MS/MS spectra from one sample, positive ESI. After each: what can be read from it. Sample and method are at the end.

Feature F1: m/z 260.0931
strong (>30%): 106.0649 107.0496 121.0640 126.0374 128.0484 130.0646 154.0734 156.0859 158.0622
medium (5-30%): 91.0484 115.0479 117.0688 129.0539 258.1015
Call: Precursor loses C5H8O4 to 128.0484. No formula scored well. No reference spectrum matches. tR 6.2 min.

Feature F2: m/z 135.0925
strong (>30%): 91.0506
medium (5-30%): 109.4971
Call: Ion formula probably C8H11N2+. Another ion of the same compound would help confirm this. Much of the strong signal is not assigned to this ion. tR 5.1 min.

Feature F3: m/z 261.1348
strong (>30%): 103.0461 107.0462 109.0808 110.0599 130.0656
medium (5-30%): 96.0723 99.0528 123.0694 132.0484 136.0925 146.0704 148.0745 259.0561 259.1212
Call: Candidate ion formulas, none certain: C13H17N4O2+ (score 0.14, explains 56%). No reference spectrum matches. tR 4.8 min.

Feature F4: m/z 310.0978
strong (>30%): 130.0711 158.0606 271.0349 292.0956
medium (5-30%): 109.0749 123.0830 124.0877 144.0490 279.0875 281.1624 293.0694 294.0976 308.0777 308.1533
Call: Precursor loses NH3 to 293.0694. No formula scored well. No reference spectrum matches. tR 5.5 min.

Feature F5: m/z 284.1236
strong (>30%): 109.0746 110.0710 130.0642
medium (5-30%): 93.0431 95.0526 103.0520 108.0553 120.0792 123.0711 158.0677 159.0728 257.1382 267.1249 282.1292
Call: Candidate ion formulas, none certain: C12H18N3O5+ (score 0.23, explains 68%). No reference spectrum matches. tR 4.5 min.

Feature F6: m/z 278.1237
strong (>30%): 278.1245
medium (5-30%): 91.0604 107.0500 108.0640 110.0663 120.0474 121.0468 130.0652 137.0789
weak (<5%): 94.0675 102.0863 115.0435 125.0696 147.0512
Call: Low-mass fragments fit 108.0640 C3H10NO3+. No formula scored well. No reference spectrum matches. tR 4.7 min.

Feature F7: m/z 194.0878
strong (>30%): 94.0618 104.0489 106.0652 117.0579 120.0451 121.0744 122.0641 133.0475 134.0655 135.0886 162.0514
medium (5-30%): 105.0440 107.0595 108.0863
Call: Precursor loses C2H4O2 to 134.0655, C3H2O3 to 108.0863. No formula scored well. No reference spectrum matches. tR 6.6 min.

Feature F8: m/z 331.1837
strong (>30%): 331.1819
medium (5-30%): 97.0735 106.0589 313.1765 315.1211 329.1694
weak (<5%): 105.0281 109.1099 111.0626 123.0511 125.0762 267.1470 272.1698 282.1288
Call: No formula scored well. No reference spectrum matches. tR 4.6 min.

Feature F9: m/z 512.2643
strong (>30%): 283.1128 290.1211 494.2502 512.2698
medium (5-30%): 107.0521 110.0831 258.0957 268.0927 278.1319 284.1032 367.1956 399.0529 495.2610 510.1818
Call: Precursor loses H2O to 494.2502. No formula scored well. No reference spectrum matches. tR 5.0 min.

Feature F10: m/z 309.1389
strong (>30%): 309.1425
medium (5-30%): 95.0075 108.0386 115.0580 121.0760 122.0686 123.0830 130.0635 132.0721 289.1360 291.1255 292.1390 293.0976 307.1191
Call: Precursor loses H2O to 291.1255. No formula scored well. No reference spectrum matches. tR 6.0 min.

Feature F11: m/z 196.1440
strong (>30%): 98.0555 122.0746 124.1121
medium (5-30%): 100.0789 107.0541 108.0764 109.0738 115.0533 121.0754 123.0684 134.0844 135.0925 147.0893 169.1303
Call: Low-mass fragments fit 124.1121 C8H14N+. No formula scored well. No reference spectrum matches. tR 6.1 min.

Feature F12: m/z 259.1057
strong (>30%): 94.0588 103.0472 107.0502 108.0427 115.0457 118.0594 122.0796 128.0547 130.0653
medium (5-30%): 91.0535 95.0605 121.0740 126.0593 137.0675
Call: Low-mass fragments fit 122.0796 C4H12NO3+, 95.0605 C5H7N2+. No formula scored well. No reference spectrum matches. tR 5.2 min.

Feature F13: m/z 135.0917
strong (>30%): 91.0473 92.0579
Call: Ion formula probably C8H11N2+. Another ion of the same compound would help confirm this. Much of the strong signal is not assigned to this ion. tR 6.3 min.

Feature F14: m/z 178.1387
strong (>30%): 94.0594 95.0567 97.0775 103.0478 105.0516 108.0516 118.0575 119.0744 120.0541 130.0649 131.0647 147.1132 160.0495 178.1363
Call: No formula scored well. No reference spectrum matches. tR 4.4 min.

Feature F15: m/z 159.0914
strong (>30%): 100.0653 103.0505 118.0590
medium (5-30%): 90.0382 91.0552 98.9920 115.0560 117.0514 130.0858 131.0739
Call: C10H11N2+; most likely C10H10N2 as [M+H]+. No structure assigned. Much of the strong signal is not assigned to this ion. tR 5.6 min.

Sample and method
Organism or sample type: Bacteria (unidentified marine isolate)
Acquired on: micrOTOF-Q II
Run details: method: C18 reverse phase, ESI positive, micrOTOF-Q II; extract: ethyl acetate; material: bacterial culture extract; medium: A1 liquid medium; insecticidal activity class: C
Project: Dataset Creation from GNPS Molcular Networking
